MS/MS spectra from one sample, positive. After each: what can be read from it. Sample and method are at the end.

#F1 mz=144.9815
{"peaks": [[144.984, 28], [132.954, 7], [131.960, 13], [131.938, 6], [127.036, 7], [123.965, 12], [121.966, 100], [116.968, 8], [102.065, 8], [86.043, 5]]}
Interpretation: Ion formula probably C5H2N2NaS+. This scan alone may not settle the call. Some main peaks are unassigned, so the spectrum may be mixed. It comes off at 6.5 min.

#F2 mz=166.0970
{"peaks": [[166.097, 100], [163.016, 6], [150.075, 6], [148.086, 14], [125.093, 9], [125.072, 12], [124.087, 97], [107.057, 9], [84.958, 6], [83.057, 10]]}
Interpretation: C8H12N3O+; most likely C8H11N3O as [M+H]+. No structure assigned. Class: Organonitrogen compounds. This scan alone may not settle the call. It comes off at 6.7 min.
Assigned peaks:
  166.097 precursor
  148.086 C8H10N3+
  125.072 C6H9N2O+
  124.087 C6H10N3+

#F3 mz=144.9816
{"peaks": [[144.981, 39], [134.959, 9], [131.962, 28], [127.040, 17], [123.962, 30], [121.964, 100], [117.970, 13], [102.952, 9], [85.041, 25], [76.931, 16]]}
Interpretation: Likely inorganic or metal-containing ion. It comes off at 6.8 min.

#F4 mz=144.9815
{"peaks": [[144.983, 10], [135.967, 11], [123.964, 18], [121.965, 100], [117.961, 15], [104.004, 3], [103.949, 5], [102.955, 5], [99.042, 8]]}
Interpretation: Ion formula probably C5H2N2NaS+. This scan alone may not settle the call. Some main peaks are unassigned, so the spectrum may be mixed. It comes off at 6.8 min.

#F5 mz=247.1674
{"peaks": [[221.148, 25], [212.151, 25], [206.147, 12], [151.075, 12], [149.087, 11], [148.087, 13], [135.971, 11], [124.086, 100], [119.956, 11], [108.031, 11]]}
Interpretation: Ion formula probably C12H19N6+. This scan alone may not settle the call. It comes off at 6.9 min.
Assigned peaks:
  148.087 C8H10N3+
  124.086 C6H10N3+

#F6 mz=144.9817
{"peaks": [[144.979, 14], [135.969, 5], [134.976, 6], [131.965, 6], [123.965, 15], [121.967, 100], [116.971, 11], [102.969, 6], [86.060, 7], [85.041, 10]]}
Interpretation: Likely inorganic or metal-containing ion. It comes off at 6.9 min.

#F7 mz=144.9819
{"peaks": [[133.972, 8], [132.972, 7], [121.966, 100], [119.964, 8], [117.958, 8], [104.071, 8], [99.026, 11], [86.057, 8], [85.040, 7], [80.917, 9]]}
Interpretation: Ion formula probably C5H2N2NaS+. This scan alone may not settle the call. Some main peaks are unassigned, so the spectrum may be mixed. It comes off at 6.9 min.

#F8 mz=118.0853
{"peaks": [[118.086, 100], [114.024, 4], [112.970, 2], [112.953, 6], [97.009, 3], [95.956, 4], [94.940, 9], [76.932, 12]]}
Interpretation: Ion formula probably C5H12NO2+. This scan alone may not settle the call. It comes off at 6.9 min.

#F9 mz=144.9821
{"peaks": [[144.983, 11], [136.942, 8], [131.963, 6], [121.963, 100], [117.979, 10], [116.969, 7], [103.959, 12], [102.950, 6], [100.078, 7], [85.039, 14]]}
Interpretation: Ion formula probably C2H7ClO3P+. This scan alone may not settle the call. Some main peaks are unassigned, so the spectrum may be mixed. It comes off at 7.0 min.

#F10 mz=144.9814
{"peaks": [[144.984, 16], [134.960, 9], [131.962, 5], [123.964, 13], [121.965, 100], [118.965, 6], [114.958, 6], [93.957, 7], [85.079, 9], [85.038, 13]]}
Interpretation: Likely inorganic or metal-containing ion. It comes off at 7.1 min.

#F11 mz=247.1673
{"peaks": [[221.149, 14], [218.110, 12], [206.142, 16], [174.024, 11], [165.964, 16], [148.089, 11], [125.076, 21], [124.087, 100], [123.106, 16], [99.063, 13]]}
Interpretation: Ion formula probably C12H19N6+. This scan alone may not settle the call. It comes off at 7.1 min.

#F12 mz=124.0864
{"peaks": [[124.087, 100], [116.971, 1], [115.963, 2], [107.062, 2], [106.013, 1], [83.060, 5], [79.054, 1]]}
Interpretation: Ion formula C6H10N3+; adduct and structure open. It comes off at 7.1 min.

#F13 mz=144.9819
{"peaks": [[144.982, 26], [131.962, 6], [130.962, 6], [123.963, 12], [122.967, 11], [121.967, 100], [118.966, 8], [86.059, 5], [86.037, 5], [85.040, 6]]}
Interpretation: Likely inorganic or metal-containing ion. It comes off at 7.1 min.

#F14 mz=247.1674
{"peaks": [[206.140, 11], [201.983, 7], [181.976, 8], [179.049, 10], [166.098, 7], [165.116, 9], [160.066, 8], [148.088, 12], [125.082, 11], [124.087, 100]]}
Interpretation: Ion formula probably C12H19N6+. This scan alone may not settle the call. It comes off at 7.1 min.
Assigned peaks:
  206.140 C10H16N5+
  148.088 C8H10N3+
  125.082 C5H9N4+
  124.087 C6H10N3+

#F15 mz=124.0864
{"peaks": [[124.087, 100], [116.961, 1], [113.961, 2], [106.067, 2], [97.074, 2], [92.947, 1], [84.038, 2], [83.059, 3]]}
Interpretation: Ion formula probably C6H10N3+. It comes off at 7.1 min.

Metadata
MS platform: maXis 4G
Sample metadata: run type: blank
Project: AMG Bloom Attack
Accession: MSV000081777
